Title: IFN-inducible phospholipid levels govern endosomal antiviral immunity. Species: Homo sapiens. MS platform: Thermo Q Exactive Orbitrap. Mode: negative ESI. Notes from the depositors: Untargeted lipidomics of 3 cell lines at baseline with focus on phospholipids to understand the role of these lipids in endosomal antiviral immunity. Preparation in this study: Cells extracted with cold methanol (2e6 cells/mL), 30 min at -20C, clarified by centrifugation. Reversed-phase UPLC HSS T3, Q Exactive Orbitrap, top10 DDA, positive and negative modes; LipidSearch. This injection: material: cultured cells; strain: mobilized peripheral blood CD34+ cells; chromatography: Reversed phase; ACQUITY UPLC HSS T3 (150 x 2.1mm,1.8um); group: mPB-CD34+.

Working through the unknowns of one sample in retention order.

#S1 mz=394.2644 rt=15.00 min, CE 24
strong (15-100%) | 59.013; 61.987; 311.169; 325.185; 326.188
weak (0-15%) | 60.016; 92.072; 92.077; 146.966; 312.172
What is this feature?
No formula scored well. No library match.

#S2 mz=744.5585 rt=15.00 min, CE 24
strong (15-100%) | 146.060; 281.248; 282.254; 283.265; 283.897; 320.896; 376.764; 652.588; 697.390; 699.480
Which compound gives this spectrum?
Likely formula C41H80NO8P ([M-H]-, ion C41H79NO8P-).

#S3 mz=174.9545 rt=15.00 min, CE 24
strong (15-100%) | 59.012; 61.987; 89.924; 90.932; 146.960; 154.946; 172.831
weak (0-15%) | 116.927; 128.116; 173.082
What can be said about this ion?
Reads as inorganic or metal-containing ion.

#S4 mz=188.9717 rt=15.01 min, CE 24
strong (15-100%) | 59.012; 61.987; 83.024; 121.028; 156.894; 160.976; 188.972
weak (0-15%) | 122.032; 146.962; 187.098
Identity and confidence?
Neutral losses: CO to 160.976, C2H2O to 146.962. No formula scored well. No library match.

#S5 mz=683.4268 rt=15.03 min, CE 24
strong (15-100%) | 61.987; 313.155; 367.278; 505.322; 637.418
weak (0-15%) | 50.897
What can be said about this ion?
Neutral losses: CH2O2 to 637.418. Tentative formulas, best first: C39H59N2O8-, score 0.23. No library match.

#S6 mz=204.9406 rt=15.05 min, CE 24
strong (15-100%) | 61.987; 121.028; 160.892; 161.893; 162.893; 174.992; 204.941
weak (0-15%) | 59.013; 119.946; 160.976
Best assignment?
Reads as inorganic or metal-containing ion.

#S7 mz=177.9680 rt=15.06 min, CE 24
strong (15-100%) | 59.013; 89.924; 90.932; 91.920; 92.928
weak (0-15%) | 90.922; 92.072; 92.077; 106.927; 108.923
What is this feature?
Reads as inorganic or metal-containing ion.

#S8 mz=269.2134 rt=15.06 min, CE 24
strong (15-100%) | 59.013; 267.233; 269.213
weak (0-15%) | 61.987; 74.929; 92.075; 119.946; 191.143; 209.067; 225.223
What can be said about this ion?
Tentative formulas, best first: C16H29O3-, score 0.38. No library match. The spectrum may be mixed.

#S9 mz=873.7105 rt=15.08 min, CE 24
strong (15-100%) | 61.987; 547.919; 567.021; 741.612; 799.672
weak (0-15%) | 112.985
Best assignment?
Best ion formula, uncertain: C49H98N2O8P-.
Peak formulas, by exact mass: 799.672 = C46H92N2O6P- loss of C3H6O2

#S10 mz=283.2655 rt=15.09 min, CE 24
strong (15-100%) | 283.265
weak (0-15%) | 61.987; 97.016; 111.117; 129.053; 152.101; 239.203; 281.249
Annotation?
Composition C18H35O2-; not identified further.

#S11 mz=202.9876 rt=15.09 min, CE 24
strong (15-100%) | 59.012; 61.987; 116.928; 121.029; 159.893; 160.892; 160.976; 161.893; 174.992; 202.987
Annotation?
Reads as inorganic or metal-containing ion. A better scan would help confirm this.

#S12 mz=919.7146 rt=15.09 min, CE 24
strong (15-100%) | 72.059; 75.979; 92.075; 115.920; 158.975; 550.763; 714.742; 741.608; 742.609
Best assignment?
Best ion formula, uncertain: C50H100N2O10P-. Another ion of the same compound would help confirm this.

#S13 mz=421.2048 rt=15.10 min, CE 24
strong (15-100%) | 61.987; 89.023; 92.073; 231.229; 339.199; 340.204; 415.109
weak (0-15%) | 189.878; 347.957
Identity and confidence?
No formula scored well. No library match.

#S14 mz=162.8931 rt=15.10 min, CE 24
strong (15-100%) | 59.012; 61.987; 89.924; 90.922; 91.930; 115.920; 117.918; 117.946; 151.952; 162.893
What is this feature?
Reads as inorganic or metal-containing ion.

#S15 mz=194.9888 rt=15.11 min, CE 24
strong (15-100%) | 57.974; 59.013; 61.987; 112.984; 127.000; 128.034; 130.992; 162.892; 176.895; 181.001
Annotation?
Tentative formulas, best first: C4H7N2O3S2-, score 0.08. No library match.

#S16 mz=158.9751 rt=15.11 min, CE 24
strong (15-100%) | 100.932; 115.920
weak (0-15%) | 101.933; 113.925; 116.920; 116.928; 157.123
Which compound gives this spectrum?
Reads as inorganic or metal-containing ion.

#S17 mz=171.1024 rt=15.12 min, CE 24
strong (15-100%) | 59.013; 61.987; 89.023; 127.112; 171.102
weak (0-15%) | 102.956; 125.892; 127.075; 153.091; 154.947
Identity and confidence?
Best ion formula, uncertain: C9H15O3-. A better scan would help confirm this. The spectrum may be mixed.

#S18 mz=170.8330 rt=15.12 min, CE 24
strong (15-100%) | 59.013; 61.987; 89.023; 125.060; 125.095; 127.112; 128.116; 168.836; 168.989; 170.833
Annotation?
No formula scored well. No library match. The spectrum may be mixed.

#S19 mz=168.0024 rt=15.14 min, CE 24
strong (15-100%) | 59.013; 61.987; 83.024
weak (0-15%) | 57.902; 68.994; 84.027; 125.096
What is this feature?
No formula scored well. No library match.

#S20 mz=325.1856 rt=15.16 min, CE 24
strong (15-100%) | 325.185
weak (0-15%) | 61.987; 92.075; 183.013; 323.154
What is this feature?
Composition C18H29O3S-; not identified further.

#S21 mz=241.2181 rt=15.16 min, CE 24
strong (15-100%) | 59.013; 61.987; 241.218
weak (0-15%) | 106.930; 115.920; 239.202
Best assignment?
Best ion formula, uncertain: C15H29O2-. May be an in-source fragment.

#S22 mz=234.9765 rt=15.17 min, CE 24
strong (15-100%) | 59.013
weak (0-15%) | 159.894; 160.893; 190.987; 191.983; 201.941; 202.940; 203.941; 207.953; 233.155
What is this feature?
Tentative formulas, best first: C6H4ClN2O6-, score 0.56. Assuming C6H4ClN2O6-: assigned ions: 190.987 C5H4ClN2O4-, 59.013 C2H3O2-. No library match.

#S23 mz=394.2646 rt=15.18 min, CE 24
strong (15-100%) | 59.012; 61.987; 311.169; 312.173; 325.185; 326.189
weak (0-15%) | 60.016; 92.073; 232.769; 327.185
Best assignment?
No formula scored well. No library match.

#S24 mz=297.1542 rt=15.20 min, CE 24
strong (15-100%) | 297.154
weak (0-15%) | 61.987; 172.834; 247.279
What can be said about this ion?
Composition C16H25O3S-; not identified further. A better scan would help confirm this.

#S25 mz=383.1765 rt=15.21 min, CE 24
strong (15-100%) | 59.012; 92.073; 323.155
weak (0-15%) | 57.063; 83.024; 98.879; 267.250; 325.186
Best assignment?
Neutral losses: C2H4O2 to 323.155. Tentative formulas, best first: C25H23N2O2-, score 0.33. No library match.

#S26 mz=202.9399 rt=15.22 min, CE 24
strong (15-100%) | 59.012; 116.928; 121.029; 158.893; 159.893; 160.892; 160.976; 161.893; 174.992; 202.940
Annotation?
Reads as inorganic or metal-containing ion. The spectrum may be mixed.

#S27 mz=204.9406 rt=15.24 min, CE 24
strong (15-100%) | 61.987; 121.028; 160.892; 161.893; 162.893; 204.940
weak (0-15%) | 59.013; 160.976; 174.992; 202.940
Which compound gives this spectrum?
Reads as inorganic or metal-containing ion.

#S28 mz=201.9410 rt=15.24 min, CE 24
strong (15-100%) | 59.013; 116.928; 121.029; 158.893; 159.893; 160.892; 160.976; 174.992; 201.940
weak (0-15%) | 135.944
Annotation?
Reads as inorganic or metal-containing ion.

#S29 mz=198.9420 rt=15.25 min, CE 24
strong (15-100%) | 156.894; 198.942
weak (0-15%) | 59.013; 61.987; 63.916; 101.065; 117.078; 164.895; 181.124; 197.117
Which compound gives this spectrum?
Reads as inorganic or metal-containing ion. The spectrum may be mixed.

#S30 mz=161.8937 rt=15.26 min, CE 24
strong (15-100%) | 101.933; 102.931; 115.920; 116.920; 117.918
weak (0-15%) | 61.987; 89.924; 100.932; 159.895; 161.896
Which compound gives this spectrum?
Reads as inorganic or metal-containing ion.

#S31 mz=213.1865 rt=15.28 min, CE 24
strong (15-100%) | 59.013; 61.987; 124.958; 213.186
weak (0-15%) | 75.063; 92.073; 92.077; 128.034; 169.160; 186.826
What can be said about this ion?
No formula scored well. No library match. The spectrum may be mixed.

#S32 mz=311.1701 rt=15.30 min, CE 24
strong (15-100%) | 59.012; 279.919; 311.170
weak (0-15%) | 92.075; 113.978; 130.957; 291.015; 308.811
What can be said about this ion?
Best ion formula, uncertain: C17H27O3S-. A better scan would help confirm this.

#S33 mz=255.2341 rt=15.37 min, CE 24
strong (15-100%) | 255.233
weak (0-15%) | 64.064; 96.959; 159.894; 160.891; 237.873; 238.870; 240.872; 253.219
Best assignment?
Composition C16H31O2-; not identified further. A better scan would help confirm this.

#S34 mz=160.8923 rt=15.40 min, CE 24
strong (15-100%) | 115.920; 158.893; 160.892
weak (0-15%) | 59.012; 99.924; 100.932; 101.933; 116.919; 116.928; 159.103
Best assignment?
Reads as inorganic or metal-containing ion.
